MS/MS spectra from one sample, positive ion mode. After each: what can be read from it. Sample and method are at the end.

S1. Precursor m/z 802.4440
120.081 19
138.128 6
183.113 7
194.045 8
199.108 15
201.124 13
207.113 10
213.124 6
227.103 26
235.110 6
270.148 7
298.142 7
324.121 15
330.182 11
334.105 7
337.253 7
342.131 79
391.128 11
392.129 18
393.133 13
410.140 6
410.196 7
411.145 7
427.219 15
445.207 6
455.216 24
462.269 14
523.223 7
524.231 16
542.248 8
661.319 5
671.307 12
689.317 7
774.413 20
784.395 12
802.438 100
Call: Mass differences fit C2H4 to 774.413. Low-mass fragments fit 138.128 C9H16N+, 120.081 C8H10N+. Often a marker: 120.081 (phenylalanine immonium); isomers are possible. No confident formula. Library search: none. Eluted at 6.4 min.

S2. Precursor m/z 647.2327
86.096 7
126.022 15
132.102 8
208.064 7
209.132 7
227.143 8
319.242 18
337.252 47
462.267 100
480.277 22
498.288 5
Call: Ion formula C31H36N4NaO10+; adduct and structure open. Another ion of the same compound would help confirm this. Eluted at 6.4 min.

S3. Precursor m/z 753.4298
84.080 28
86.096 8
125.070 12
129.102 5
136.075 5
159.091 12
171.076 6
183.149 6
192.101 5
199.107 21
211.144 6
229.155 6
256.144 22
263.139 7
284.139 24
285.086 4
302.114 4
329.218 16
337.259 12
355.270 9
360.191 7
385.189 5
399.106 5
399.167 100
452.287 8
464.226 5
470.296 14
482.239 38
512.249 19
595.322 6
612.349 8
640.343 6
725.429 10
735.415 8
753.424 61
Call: Low-mass fragments fit 159.091 C10H11N2+, 136.075 C8H10NO+, 86.096 C5H12N+, 84.080 C5H10N+. Often a marker: 84.080 (lysine or pipecolate immonium); isomers are possible. No confident formula. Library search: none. Eluted at 6.4 min.

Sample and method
Organism or sample type: Burkholderia
Instrument: Orbitrap ID-X
This injection: medium: 2S4G; extract: butanol; method: Orbitrap ID-X LC-MS/MS
Title: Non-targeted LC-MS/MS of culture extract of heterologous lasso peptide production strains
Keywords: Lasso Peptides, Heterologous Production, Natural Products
